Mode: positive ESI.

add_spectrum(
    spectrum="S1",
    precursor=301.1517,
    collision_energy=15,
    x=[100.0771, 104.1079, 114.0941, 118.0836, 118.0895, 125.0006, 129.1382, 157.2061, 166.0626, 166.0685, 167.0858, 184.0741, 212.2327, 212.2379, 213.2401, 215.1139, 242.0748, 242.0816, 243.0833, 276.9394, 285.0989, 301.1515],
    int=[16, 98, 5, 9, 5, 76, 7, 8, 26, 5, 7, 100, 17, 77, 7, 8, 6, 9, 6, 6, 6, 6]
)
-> Small ions: 129.1382 C7H17N2+. No formula scored well. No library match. Elutes at 12.6 min.

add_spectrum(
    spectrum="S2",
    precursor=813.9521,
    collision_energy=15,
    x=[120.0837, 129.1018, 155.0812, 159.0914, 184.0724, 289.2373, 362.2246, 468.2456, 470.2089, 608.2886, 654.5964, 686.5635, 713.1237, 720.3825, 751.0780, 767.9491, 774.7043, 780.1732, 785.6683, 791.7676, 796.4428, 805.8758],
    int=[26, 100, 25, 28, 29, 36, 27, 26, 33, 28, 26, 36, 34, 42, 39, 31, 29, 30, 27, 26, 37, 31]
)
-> Mass differences fit CH2O2 to 767.9491. Small ions: 159.0914 C10H11N2+, 155.0812 C7H11N2O2+, 129.1018 C6H13N2O+. No formula scored well. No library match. The spectrum may be mixed. Elutes at 12.8 min.

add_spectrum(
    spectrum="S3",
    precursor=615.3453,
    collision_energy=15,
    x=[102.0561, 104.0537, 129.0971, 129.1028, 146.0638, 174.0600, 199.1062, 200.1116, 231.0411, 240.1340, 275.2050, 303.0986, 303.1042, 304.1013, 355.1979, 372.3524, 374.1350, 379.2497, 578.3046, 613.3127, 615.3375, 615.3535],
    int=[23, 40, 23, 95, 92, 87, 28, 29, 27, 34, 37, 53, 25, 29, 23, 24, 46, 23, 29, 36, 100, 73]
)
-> Small ions: 129.1028 C6H13N2O+. No formula scored well. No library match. The spectrum may be mixed. Elutes at 13.4 min.

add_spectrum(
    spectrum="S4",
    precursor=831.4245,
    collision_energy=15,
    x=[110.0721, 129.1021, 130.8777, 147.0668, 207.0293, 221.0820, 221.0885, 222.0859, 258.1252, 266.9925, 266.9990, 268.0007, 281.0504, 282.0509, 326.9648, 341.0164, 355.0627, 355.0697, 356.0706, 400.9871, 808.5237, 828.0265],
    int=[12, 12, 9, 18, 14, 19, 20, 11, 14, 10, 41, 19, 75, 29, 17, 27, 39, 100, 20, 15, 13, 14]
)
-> Small ions: 147.0668 C7H7N4+, 129.1021 C6H13N2O+. No formula scored well. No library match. The spectrum may be mixed. Elutes at 13.6 min.

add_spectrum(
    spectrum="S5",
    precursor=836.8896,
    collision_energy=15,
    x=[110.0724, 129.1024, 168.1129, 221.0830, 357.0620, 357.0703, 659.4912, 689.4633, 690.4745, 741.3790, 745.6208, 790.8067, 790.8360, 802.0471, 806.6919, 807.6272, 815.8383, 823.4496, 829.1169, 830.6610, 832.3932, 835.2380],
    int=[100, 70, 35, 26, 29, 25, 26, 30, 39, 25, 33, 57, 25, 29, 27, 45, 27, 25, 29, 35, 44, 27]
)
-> Small ions: 168.1129 C8H14N3O+, 129.1024 C6H13N2O+. No formula scored well. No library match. The spectrum may be mixed. Elutes at 13.7 min.

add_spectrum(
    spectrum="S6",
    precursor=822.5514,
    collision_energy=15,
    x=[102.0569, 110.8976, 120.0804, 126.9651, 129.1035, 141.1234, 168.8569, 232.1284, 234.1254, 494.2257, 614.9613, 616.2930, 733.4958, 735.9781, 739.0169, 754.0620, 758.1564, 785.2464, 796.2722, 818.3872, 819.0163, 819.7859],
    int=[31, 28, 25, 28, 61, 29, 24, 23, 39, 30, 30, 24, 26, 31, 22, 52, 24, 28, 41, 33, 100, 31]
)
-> Small ions: 120.0804 C8H10N+. No formula scored well. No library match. The spectrum may be mixed. Elutes at 13.7 min.

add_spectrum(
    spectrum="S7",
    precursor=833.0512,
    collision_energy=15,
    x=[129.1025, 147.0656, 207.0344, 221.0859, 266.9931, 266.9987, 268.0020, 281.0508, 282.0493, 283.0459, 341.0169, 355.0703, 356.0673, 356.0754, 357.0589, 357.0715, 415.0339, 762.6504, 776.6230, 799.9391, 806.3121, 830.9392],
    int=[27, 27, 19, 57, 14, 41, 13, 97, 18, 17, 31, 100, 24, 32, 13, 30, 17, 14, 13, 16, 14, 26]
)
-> Small ions: 147.0656 C6H11O4+, 129.1025 C6H13N2O+. No formula scored well. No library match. The spectrum may be mixed. Elutes at 13.7 min.

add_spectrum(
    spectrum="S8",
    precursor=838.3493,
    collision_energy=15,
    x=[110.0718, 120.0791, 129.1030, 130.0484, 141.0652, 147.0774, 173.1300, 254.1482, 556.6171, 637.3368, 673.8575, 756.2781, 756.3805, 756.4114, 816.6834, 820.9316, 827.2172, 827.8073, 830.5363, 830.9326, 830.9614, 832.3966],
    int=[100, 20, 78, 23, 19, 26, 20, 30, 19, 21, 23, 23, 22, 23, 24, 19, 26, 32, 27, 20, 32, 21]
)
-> Small ions: 110.0718 C5H8N3+. No formula scored well. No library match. The spectrum may be mixed. Elutes at 14.1 min.

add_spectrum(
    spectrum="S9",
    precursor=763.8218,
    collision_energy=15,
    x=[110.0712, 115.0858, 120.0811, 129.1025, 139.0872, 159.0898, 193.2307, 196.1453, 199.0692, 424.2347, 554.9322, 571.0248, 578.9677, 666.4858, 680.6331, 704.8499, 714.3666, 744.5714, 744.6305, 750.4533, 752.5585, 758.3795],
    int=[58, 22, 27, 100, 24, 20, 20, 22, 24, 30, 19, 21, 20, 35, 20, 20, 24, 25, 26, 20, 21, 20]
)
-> Small ions: 129.1025 C6H13N2O+, 120.0811 C8H10N+, 110.0712 C5H8N3+. No formula scored well. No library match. The spectrum may be mixed. Elutes at 14.1 min.

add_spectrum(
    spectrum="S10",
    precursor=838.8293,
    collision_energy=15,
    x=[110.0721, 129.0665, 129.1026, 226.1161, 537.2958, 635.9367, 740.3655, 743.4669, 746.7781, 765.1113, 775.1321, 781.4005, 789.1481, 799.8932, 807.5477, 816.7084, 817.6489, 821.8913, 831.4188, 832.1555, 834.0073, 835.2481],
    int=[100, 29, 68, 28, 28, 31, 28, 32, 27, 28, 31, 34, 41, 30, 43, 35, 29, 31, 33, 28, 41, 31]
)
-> Small ions: 129.1026 C6H13N2O+. No formula scored well. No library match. The spectrum may be mixed. Elutes at 14.1 min.

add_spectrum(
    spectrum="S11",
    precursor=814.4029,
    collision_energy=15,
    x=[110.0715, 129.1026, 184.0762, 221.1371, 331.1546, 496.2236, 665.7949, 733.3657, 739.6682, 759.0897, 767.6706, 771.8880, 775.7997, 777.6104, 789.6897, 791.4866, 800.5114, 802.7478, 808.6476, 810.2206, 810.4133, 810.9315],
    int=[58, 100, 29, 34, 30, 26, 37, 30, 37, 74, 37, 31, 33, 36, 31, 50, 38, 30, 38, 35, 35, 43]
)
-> Small ions: 129.1026 C6H13N2O+, 110.0715 C5H8N3+. No formula scored well. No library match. The spectrum may be mixed. Elutes at 14.2 min.

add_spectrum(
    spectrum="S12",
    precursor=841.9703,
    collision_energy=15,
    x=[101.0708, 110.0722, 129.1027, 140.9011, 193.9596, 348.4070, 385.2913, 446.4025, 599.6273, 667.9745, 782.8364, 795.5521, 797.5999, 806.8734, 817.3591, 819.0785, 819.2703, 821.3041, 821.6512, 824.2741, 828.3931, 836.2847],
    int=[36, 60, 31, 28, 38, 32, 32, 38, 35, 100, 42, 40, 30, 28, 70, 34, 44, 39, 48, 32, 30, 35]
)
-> Small ions: 129.1027 C6H13N2O+, 101.0708 C4H9N2O+. No formula scored well. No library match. The spectrum may be mixed. Elutes at 14.3 min.

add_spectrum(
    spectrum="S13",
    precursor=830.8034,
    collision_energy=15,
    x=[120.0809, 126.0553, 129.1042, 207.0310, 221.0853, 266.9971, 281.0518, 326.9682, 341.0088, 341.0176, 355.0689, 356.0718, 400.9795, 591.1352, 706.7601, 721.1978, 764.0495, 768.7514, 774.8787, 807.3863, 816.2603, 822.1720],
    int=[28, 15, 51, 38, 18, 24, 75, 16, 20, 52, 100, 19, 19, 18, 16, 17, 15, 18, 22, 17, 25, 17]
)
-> Small ions: 126.0553 C6H8NO2+, 120.0809 C8H10N+. No formula scored well. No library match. The spectrum may be mixed. Elutes at 14.9 min.

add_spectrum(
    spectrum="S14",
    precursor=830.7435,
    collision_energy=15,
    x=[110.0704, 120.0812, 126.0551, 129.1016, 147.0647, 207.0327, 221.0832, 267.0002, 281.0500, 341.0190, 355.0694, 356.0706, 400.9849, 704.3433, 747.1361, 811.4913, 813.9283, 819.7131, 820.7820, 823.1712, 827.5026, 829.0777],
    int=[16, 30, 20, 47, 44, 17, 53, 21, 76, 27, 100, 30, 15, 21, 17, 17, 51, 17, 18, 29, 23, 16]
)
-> Small ions: 126.0551 C6H8NO2+, 120.0812 C8H10N+. No formula scored well. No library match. The spectrum may be mixed. Elutes at 15.0 min.

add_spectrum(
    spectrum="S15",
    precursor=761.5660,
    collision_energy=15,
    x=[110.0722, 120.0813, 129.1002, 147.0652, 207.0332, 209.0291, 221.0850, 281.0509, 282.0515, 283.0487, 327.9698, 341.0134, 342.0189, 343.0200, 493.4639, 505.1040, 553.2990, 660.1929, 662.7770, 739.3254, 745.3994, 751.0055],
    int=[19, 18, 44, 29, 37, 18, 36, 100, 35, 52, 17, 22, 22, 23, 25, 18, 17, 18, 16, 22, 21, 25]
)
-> Small ions: 147.0652 C6H11O4+, 120.0813 C8H10N+. No formula scored well. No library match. The spectrum may be mixed. Elutes at 15.1 min.

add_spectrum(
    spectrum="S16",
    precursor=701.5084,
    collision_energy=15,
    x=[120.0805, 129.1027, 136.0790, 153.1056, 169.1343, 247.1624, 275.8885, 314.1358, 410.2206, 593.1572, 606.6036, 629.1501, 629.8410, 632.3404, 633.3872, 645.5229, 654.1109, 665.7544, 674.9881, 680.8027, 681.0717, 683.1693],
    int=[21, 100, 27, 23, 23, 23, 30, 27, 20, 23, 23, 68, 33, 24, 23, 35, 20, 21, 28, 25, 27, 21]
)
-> Small ions: 129.1027 C6H13N2O+, 120.0805 C8H10N+. No formula scored well. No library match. The spectrum may be mixed. Elutes at 15.2 min.

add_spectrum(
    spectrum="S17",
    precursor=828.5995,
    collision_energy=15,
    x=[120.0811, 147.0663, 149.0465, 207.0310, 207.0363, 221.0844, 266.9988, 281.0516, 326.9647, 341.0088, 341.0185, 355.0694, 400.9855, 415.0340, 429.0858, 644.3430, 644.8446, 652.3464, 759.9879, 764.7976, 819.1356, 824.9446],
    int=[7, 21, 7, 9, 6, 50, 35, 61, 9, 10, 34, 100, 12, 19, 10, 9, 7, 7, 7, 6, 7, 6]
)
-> Small ions: 147.0663 C7H7N4+, 120.0811 C8H10N+. No formula scored well. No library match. The spectrum may be mixed. Elutes at 15.3 min.

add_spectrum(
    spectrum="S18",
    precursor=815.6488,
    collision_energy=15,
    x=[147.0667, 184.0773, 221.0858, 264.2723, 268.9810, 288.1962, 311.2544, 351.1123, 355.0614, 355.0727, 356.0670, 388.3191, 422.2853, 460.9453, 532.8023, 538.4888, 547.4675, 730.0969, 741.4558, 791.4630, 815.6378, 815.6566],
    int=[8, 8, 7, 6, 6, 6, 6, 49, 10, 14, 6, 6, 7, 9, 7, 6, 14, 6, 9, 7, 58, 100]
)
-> Small ions: 147.0667 C7H7N4+. No formula scored well. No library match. Elutes at 15.8 min.

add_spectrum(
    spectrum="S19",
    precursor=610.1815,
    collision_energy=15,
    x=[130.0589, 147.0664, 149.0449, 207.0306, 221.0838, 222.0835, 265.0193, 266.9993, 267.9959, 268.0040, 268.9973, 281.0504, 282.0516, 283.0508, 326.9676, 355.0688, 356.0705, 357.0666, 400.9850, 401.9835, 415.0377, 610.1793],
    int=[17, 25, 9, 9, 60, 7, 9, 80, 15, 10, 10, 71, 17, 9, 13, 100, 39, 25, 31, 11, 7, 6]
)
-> Small ions: 149.0449 C5H9O5+, 147.0664 C7H7N4+. No formula scored well. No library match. Elutes at 18.7 min.

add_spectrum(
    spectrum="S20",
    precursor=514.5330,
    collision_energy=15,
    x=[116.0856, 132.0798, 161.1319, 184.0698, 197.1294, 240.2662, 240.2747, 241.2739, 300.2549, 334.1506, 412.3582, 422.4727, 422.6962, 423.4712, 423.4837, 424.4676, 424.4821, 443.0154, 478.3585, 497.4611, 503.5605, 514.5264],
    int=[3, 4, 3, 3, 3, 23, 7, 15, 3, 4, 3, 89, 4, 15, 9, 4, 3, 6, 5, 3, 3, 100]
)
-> Ion formula probably C36H68N+. This scan alone may not settle the call. Elutes at 19.4 min.
Candidates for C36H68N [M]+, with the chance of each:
  benzyl-methyl-di(tetradecyl)azanium, CCCCCCCCCCCCCC[N+](C)(CCCCCCCCCCCCCC)Cc1ccccc1, p=0.15
  something else, p=0.85
Peak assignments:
  422.4727: C29H60N+

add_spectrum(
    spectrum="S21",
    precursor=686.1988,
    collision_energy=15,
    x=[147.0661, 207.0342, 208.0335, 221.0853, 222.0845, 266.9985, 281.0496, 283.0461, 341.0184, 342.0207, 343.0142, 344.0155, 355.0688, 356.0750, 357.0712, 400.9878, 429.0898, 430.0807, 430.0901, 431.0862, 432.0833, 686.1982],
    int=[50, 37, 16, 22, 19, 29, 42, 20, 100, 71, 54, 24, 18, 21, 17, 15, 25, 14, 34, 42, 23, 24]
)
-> Small ions: 147.0661 C7H7N4+. No formula scored well. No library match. Elutes at 22.6 min.

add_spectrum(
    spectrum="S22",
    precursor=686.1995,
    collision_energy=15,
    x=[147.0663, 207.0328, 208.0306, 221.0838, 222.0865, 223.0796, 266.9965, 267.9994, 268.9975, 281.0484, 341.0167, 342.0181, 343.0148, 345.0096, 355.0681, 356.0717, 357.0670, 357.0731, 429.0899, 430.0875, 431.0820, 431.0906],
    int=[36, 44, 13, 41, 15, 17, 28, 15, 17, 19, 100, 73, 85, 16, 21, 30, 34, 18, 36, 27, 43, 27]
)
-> Small ions: 147.0663 C7H7N4+. No formula scored well. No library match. Elutes at 24.7 min.

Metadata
MS platform: Waters SYNAPT G2-S
